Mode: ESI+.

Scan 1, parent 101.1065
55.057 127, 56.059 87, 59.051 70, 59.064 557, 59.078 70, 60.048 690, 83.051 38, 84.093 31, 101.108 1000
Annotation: Best ion formula, uncertain: C5H13N2+. Possibly formed in the source. Some main peaks are unassigned, so the spectrum may be mixed. Observed at 8.9 min.

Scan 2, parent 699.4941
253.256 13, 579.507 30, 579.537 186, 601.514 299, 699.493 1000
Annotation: Likely the lipid PA 34:0 (C37H73O8P, [M+Na]+). Observed at 7.4 min.

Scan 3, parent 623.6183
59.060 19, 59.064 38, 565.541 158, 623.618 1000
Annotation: Best ion formula, uncertain: C41H83OS+. This scan alone may not settle the call. Observed at 7.7 min.

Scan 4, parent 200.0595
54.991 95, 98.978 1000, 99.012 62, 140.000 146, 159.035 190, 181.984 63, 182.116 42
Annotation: Probably not a sample metabolite as such: calcium adduct ion, CaC7H14NO3+. Observed at 7.5 min.

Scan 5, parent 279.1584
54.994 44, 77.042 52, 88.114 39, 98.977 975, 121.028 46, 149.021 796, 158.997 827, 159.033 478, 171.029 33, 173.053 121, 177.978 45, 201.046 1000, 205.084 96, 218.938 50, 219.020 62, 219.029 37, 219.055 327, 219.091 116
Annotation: Probably not a sample metabolite as such: calcium adduct ion, CaC10H27N2O4+. Observed at 7.4 min.

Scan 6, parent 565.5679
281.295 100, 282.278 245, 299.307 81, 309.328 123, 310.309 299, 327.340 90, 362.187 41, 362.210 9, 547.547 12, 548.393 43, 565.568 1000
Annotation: [M+H]+ of C36H72N2O2; probably N-[2-(hexadecanoylamino)ethyl]octadecanamide, CCCCCCCCCCCCCCCCCC(=O)NCCNC(=O)CCCCCCCCCCCCCCC or a near isomer. Observed at 7.7 min.
Candidates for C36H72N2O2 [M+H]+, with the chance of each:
N-[2-(hexadecanoylamino)ethyl]octadecanamide, CCCCCCCCCCCCCCCCCC(=O)NCCNC(=O)CCCCCCCCCCCCCCC 0.72
other 0.28

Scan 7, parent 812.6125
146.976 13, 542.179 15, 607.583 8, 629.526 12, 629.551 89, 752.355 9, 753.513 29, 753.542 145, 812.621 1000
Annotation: Precursor loses C3H9N to 753.542. Best ion formula, uncertain: C44H88NNaO8P+. Observed at 7.6 min.

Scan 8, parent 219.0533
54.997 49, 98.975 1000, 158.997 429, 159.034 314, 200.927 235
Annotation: Likely metal adduct ion. Observed at 7.9 min.

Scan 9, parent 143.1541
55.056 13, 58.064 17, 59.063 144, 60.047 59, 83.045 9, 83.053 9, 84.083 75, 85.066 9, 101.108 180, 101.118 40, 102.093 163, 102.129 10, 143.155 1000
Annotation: Precursor loses C3H6 to 101.108. Likely formula C8H18N2 ([M+H]+, ion C8H19N2+). Observed at 7.6 min.

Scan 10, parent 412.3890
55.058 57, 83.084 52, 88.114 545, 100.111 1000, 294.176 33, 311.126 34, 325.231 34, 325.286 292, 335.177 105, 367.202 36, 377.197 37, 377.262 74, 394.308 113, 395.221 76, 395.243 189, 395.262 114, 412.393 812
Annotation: Low-mass fragments fit 100.111 C6H14N+, 88.114 C5H14N+. Ranked ion formulas (unconfirmed): C24H50N3O2+ (43% of fragment height); C29H50N+ (32% of fragment height). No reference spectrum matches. Observed at 8.2 min.

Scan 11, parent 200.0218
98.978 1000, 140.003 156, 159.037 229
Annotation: Probably not a sample metabolite as such: calcium adduct ion, CaC6H10NO4+. Observed at 7.8 min.

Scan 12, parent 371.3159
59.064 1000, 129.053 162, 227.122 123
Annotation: Best ion formula, uncertain: C22H43O4+. The call may need more than this one scan. Observed at 7.5 min.

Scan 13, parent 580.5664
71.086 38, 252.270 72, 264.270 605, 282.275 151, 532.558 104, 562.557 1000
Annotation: Precursor loses H2O to 562.557. A weak lead: Cer 37:1;O2, C37H73NO3, [M+H]+. Observed at 7.7 min.

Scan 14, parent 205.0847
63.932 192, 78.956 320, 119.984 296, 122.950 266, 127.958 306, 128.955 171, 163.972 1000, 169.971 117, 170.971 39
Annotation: Likely inorganic or metal-containing ion. This scan alone may not settle the call. Observed at 7.5 min.

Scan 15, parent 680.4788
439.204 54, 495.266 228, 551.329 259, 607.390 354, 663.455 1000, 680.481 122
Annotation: Precursor loses NH3 to 663.455. Likely Tris(2,4-di-tert-butylphenyl)phosphate, CC(C)(C)c1ccc(OP(=O)(Oc2ccc(C(C)(C)C)cc2C(C)(C)C)Oc2ccc(C(C)(C)C)cc2C(C)(C)C)c(C(C)(C)C)c1 (C42H63O4P, [M+NH4]+). Observed at 7.5 min.
Candidates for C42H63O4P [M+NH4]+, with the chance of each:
Tris(2,4-di-tert-butylphenyl)phosphate, CC(C)(C)c1ccc(OP(=O)(Oc2ccc(C(C)(C)C)cc2C(C)(C)C)Oc2ccc(C(C)(C)C)cc2C(C)(C)C)c(C(C)(C)C)c1 0.73
tris(3,5-ditert-butylphenyl) phosphate, CC(C)(C)c1cc(OP(=O)(Oc2cc(C(C)(C)C)cc(C(C)(C)C)c2)Oc2cc(C(C)(C)C)cc(C(C)(C)C)c2)cc(C(C)(C)C)c1 0.04
other 0.23

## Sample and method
Sample metadata: material: lipid standards; run type: standard; method: positive ion mode
Study: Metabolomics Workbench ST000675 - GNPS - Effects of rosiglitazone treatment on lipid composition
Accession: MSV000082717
